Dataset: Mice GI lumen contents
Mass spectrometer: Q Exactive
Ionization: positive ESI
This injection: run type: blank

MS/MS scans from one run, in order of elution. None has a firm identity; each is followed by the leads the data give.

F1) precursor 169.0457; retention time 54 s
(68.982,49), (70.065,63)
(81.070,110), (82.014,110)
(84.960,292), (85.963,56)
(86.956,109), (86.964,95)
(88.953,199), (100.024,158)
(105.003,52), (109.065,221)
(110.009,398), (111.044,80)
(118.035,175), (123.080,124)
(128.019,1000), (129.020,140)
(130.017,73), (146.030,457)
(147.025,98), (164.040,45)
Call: Unassigned.

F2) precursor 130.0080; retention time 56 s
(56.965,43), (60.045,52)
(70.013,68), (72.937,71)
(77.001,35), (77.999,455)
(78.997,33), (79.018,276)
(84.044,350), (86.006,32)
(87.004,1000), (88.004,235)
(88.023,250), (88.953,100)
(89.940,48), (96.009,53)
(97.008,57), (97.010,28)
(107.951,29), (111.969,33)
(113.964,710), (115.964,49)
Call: No annotation.

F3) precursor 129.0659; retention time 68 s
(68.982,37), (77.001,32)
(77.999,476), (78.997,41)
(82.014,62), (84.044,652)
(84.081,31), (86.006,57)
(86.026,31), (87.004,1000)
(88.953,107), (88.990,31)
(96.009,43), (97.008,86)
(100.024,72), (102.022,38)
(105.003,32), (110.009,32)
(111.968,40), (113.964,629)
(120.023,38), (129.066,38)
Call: Mass differences fit CH3NO to 84.044. Tentative composition C5H9N2O2+. The call may need more than this one scan. Some main peaks are unassigned, so the spectrum may be mixed.

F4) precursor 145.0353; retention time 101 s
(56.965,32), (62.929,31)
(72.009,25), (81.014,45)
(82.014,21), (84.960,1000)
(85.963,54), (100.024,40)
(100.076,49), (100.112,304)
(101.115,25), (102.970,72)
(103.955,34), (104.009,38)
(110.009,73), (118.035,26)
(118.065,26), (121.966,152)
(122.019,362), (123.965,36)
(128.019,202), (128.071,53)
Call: Unknown.

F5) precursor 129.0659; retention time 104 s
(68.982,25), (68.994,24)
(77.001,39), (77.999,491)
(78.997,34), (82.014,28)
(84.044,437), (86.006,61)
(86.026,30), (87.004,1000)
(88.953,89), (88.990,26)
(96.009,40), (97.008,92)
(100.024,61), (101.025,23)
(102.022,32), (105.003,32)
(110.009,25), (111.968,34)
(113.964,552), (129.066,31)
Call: Mass differences fit CH3NO to 84.044. Tentative composition C5H9N2O2+. The call may need more than this one scan. Some main peaks are unassigned, so the spectrum may be mixed.

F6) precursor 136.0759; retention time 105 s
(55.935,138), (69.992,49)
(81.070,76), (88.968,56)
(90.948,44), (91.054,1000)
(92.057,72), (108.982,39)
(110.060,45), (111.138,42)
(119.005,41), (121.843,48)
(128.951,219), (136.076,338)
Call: Mass differences fit CH3NO to 91.054. Tentative composition C8H10NO+. The call may need more than this one scan.

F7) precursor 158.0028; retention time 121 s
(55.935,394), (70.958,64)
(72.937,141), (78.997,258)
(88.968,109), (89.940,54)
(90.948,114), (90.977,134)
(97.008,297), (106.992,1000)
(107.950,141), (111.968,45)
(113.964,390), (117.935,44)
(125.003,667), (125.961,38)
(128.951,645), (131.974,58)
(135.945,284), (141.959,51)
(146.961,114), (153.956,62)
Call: Likely inorganic or metal-containing ion.

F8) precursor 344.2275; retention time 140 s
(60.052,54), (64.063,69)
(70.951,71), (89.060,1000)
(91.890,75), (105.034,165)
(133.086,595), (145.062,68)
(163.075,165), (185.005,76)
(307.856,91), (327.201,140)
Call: Mass differences fit NH3 to 327.201. Fragments: 133.086 C6H13O3+, 89.060 C4H9O2+. Likely heptaethylene glycol, OCCOCCOCCOCCOCCOCCOCCO (C14H30O8, [M+NH4]+). Likely class: Organooxygen compounds.
Possible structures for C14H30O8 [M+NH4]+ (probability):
heptaethylene glycol, OCCOCCOCCOCCOCCOCCOCCO 0.84
other 0.16

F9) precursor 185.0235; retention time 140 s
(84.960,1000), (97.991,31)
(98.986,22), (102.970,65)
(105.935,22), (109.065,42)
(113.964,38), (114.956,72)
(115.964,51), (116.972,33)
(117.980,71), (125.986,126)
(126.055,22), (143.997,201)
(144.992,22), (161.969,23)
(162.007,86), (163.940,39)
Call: Likely inorganic or metal-containing ion.

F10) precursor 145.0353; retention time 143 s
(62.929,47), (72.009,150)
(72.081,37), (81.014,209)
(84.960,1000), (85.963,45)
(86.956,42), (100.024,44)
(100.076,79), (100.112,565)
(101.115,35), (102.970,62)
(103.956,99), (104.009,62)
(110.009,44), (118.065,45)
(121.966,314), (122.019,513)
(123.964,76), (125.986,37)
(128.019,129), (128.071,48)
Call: Unassigned.

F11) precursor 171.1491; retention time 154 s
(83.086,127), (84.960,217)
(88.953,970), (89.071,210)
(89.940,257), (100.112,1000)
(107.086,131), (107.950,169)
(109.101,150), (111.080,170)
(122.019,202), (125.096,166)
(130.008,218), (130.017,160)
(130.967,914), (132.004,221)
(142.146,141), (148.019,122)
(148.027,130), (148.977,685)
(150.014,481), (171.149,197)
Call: Main product ions: 100.112 C6H14N+, 89.071 C3H9N2O+. Ion C9H19N2O+, likely [M+H]+ of C9H18N2O; structure open. Some main peaks are unassigned, so the spectrum may be mixed.

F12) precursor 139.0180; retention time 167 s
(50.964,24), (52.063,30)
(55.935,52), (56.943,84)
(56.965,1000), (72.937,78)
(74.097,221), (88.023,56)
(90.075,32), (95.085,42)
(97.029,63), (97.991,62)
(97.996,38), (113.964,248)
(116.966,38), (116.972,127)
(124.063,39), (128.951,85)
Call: Likely inorganic or metal-containing ion.

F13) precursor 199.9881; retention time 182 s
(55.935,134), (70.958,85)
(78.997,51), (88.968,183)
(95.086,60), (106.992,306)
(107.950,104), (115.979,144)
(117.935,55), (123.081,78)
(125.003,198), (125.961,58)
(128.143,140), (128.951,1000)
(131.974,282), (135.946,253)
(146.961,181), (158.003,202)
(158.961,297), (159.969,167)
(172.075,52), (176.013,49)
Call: Likely inorganic or metal-containing ion.

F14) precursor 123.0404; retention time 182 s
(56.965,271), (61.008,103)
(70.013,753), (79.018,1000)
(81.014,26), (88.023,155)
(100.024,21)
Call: Reads as magnesium adduct ion (MgC4H7N2O+).

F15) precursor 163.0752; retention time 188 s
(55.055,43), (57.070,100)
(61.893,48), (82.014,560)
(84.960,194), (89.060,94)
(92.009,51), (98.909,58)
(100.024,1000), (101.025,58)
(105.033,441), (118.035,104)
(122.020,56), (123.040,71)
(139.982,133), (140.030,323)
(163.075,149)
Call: Main product ions: 105.033 C7H5O+, 55.055 C4H7+. Tentative composition C10H11O2+. Some main peaks are unassigned, so the spectrum may be mixed.

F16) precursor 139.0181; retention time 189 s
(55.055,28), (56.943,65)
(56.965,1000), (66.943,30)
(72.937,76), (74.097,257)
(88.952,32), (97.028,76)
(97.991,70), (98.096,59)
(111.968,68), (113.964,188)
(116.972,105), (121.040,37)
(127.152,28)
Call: Likely inorganic or metal-containing ion.

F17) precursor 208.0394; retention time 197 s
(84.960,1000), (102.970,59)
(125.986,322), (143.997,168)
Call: Likely inorganic or metal-containing ion.

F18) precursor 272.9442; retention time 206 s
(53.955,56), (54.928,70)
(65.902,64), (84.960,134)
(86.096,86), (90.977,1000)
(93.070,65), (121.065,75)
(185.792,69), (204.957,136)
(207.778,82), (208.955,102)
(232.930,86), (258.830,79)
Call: Likely inorganic or metal-containing ion.

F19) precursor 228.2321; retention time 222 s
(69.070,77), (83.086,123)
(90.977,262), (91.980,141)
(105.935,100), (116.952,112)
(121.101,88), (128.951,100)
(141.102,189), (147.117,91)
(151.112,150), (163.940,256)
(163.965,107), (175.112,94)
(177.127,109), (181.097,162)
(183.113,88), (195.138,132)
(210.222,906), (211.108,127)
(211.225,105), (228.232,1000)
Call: Mass differences fit H2O to 210.222. Fragment formulas: 210.222 C14H28N+, 83.086 C6H11+. Ion C14H30NO+, likely [M+H]+ of C14H29NO; structure open.

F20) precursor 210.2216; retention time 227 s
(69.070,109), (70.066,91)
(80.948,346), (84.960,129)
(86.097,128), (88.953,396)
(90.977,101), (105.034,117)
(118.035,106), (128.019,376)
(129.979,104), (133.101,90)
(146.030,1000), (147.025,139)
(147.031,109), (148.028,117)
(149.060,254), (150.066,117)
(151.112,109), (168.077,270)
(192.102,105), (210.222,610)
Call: Fragments: 86.097 C5H12N+, 69.070 C5H9+. Tentative composition C14H28N+. Some main peaks are unassigned, so the spectrum may be mixed.

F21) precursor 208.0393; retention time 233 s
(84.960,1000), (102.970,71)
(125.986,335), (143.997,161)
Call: Likely inorganic or metal-containing ion.

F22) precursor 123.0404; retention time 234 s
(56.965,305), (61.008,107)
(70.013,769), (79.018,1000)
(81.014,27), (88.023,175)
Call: Reads as magnesium adduct ion (MgC4H7N2O+).
